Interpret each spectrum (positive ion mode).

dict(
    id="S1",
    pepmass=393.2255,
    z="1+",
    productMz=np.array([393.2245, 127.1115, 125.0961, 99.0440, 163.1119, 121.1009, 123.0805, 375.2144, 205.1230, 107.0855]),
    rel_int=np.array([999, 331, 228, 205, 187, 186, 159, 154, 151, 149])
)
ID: Ion formula probably C20H34NaO6+. Another ion of the same compound would help confirm this. Retention 3.9 min.
Assigned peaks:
  99.0440: C5H7O2+
  107.0855: C8H11+
  121.1009: C9H13+
  123.0805: C8H11O+
  125.0961: C8H13O+
  127.1115: C8H15O+
  163.1119: C11H15O+
  205.1230: C13H17O2+
  375.2144: C20H32NaO5+ loss of H2O
  393.2245: precursor

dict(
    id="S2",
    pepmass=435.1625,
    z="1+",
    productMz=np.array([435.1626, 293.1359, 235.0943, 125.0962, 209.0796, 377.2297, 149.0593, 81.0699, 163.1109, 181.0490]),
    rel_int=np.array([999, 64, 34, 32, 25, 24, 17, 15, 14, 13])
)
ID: Ion formula probably C20H28NaO9+. Retention 3.9 min.
Assigned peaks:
  81.0699: C6H9+
  125.0962: C8H13O+
  149.0593: C9H9O2+
  163.1109: C11H15O+
  181.0490: C9H9O4+
  235.0943: C11H16NaO4+
  293.1359: C14H22NaO5+
  435.1626: precursor

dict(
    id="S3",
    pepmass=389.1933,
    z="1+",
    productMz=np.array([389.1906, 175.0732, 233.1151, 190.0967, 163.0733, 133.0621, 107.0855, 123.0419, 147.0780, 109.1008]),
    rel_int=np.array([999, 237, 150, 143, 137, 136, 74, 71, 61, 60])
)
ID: Formula candidates: C20H30NaO6+ (score 0.33, explains 72%). Small ions: 109.1008 C8H13+, 107.0855 C8H11+. Retention 4.0 min.

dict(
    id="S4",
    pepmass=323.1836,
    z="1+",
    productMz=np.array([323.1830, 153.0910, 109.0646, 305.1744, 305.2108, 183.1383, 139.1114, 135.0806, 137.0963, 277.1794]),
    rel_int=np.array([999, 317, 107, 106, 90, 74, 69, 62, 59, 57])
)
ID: Neutral losses: H2O to 305.1744, CH2O2 to 277.1794. Small ions: 139.1114 C9H15O+, 137.0963 C9H13O+, 135.0806 C9H11O+, 109.0646 C7H9O+. Retention 4.0 min.

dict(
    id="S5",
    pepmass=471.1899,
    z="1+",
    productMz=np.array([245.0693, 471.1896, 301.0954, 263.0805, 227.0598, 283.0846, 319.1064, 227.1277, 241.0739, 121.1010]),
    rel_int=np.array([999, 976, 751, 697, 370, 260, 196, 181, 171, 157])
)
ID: Small ions: 121.1010 C9H13+. Retention 4.0 min.

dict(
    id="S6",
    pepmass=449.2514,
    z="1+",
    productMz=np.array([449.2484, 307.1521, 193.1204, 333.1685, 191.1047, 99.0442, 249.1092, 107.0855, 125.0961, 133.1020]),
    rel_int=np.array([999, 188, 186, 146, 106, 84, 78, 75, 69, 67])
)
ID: Ion formula probably C23H38NaO7+. This scan alone may not settle the call. Retention 4.0 min.
Ranked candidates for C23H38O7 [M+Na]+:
  16% 2-glyceryl-prostaglandin H2, CCCCCC(O)C=CC1C2CC(OO2)C1CC=CCCCC(=O)OC(CO)CO
  10% CCCCCC(O)C=CC1OC2CC(O2)C1CC=CCCCC(=O)OC(CO)CO
  3% C=CC1OC(C)(C)OC1C1CC(O)C2(O)CCC(C(OCOC)C(=O)C1C)C2(C)C
  71% something else
Assigned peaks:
  99.0442: C5H7O2+
  107.0855: C8H11+
  125.0961: C8H13O+
  133.1020: C10H13+
  191.1047: C10H16NaO2+
  193.1204: C10H18NaO2+
  249.1092: C12H18NaO4+
  307.1521: C15H24NaO5+
  333.1685: C17H26NaO5+
  449.2484: precursor

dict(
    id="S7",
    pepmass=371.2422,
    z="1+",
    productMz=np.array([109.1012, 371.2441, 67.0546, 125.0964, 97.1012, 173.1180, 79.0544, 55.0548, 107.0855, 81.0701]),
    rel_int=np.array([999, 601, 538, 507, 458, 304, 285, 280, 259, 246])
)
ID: Likely formula C20H34O6 ([M+H]+, ion C20H35O6+). Retention 4.1 min.
Assigned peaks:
  55.0548: C4H7+
  67.0546: C5H7+
  79.0544: C6H7+
  81.0701: C6H9+
  97.1012: C7H13+
  107.0855: C8H11+
  109.1012: C8H13+
  125.0964: C8H13O+
  173.1180: C9H17O3+
  371.2441: precursor

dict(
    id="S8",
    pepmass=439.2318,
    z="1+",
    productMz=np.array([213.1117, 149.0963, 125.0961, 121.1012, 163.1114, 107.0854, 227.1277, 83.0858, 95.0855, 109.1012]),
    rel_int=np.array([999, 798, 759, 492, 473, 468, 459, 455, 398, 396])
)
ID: Formula candidates: C23H35O8+ (score 0.69, explains 88%). Under C23H35O8+: assigned ions: 227.1277 C12H19O4+, 213.1117 C11H17O4+, 163.1114 C11H15O+, 149.0963 C10H13O+, 125.0961 C8H13O+, 121.1012 C9H13+, 109.1012 C8H13+, 107.0854 C8H11+, 95.0855 C7H11+, 83.0858 C6H11+. Retention 4.1 min.

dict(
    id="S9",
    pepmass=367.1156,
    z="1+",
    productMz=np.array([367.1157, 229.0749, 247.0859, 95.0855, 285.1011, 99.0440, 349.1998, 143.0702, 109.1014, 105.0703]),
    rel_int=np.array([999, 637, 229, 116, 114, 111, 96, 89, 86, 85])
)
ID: Ion formula probably C19H20NaO6+. This scan alone may not settle the call. Retention 4.1 min.

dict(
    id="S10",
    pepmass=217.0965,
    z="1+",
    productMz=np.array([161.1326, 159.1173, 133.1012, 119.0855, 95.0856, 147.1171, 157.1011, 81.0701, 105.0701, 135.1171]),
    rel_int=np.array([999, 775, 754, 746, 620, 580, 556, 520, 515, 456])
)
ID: Small ions: 133.1012 C10H13+, 119.0855 C9H11+, 105.0701 C8H9+, 95.0856 C7H11+, 81.0701 C6H9+. Retention 4.1 min.

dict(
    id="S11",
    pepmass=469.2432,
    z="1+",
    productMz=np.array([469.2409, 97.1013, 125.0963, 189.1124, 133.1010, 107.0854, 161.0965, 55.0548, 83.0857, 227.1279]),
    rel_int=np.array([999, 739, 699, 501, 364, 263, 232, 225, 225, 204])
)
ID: Ion formula probably C24H37O9+. Retention 4.1 min.
Assigned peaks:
  55.0548: C4H7+
  83.0857: C6H11+
  97.1013: C7H13+
  107.0854: C8H11+
  125.0963: C8H13O+
  133.1010: C10H13+
  161.0965: C11H13O+
  189.1124: C9H17O4+
  227.1279: C12H19O4+
  469.2409: precursor

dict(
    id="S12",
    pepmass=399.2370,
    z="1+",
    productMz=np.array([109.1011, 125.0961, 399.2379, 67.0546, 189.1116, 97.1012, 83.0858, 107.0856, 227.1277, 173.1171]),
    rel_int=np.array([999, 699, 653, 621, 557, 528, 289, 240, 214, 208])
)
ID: Likely formula C21H34O7 ([M+H]+, ion C21H35O7+). Retention 4.2 min.
Assigned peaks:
  67.0546: C5H7+
  83.0858: C6H11+
  97.1012: C7H13+
  107.0856: C8H11+
  109.1011: C8H13+
  125.0961: C8H13O+
  173.1171: C9H17O3+
  189.1116: C9H17O4+
  227.1277: C12H19O4+
  399.2379: precursor

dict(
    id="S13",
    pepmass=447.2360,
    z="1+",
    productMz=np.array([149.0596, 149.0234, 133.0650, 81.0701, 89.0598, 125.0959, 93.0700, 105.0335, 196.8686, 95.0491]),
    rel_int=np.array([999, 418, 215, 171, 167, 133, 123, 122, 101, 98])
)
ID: Ion formula probably C23H36NaO7+. This scan alone may not settle the call. Retention 4.2 min.
Assigned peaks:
  81.0701: C6H9+
  89.0598: C4H9O2+
  93.0700: C7H9+
  95.0491: C6H7O+
  105.0335: C7H5O+
  125.0959: C8H13O+
  133.0650: C9H9O+
  149.0234: C8H5O3+
  149.0596: C9H9O2+

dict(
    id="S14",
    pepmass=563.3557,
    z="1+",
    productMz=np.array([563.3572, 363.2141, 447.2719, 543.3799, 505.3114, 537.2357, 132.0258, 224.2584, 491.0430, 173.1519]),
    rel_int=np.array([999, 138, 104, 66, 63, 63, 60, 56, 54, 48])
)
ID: Ion formula probably C30H52NaO8+. Retention 4.2 min.

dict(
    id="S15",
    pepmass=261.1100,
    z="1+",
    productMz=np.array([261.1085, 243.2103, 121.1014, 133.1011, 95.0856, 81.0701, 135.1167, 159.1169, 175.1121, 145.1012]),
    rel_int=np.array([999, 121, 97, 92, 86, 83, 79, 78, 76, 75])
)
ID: Likely formula C13H18O4 ([M+Na]+, ion C13H18NaO4+). Retention 4.2 min.
Assigned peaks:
  81.0701: C6H9+
  95.0856: C7H11+
  121.1014: C9H13+
  133.1011: C10H13+
  135.1167: C10H15+
  145.1012: C11H13+
  159.1169: C12H15+
  175.1121: C12H15O+ loss of CH3NaO3
  261.1085: precursor

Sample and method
Species: Homo sapiens
Instrument: Q Exactive
Study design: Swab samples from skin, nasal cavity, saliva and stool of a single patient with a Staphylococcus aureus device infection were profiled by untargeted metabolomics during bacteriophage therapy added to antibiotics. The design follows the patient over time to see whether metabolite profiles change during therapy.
Time: day 17
Material: nasal cavity swab
Method: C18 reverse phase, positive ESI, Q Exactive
Extract: ethanol-water (1:1)
Clinical group: Staphylococcus aureus device infection
Treatment: bacteriophage therapy with antibiotics
Title: Bacteriophage
Repository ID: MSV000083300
